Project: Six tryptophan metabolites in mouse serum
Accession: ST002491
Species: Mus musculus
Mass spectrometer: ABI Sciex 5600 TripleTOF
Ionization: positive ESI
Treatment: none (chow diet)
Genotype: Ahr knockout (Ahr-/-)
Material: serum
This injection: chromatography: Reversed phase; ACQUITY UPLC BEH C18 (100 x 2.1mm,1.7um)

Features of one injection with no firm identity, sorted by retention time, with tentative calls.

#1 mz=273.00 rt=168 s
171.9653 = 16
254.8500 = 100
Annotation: Reads as inorganic or metal-containing ion. This scan alone may not settle the call. Confidence 0.78.

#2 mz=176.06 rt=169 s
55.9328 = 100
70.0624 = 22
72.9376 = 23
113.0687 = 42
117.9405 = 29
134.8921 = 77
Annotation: Reads as inorganic or metal-containing ion. This scan alone may not settle the call. Confidence 0.78.

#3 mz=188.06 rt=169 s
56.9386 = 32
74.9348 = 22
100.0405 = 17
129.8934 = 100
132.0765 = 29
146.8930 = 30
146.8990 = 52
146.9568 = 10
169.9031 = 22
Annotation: Reads as inorganic or metal-containing ion. This scan alone may not settle the call. Confidence 0.78.

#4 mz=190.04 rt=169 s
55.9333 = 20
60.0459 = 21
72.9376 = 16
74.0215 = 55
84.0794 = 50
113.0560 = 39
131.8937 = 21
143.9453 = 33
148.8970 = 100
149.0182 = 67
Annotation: Reads as inorganic or metal-containing ion. This scan alone may not settle the call. Confidence 0.78.

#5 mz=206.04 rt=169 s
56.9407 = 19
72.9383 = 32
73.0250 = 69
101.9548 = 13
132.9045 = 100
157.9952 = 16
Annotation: Reads as inorganic or metal-containing ion. Confidence 0.80.

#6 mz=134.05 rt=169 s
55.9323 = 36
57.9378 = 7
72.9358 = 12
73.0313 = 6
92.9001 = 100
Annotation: Reads as inorganic or metal-containing ion. This scan alone may not settle the call. Confidence 0.78.

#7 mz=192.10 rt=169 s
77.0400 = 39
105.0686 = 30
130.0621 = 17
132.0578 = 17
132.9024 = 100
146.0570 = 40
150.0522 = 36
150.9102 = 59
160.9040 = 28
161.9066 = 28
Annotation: Reads as inorganic or metal-containing ion. This scan alone may not settle the call. Confidence 0.78.

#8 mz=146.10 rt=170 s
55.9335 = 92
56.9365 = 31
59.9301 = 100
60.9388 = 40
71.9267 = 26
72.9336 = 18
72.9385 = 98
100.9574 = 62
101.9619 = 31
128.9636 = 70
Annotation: Reads as inorganic or metal-containing ion. Confidence 0.80.

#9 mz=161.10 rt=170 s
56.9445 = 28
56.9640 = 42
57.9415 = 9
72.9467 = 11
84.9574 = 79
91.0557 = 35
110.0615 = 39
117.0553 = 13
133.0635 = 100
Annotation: Reads as inorganic or metal-containing ion. This scan alone may not settle the call. Confidence 0.78.

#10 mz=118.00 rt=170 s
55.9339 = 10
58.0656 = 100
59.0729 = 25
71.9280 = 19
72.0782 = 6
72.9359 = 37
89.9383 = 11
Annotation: Reads as inorganic or metal-containing ion. Confidence 0.80.

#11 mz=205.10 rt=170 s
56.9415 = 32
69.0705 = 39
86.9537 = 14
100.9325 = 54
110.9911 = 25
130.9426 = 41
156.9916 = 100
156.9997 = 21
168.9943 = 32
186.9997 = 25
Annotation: Reads as inorganic or metal-containing ion. This scan alone may not settle the call. Confidence 0.78.

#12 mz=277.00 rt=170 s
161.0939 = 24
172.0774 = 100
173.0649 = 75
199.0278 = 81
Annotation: Reads as inorganic or metal-containing ion. This scan alone may not settle the call. Confidence 0.78.

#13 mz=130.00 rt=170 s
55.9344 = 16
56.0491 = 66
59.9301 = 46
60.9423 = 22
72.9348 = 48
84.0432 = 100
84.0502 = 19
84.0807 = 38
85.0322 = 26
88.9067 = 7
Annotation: Reads as inorganic or metal-containing ion. This scan alone may not settle the call. Confidence 0.78.

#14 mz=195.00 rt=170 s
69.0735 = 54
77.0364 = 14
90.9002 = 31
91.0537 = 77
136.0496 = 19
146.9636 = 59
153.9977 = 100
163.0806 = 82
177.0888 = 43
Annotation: Reads as inorganic or metal-containing ion. This scan alone may not settle the call. Confidence 0.78.

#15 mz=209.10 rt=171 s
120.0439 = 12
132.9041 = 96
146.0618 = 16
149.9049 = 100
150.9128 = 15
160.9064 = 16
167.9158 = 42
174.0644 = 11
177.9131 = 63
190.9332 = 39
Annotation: Reads as inorganic or metal-containing ion. Confidence 0.80.
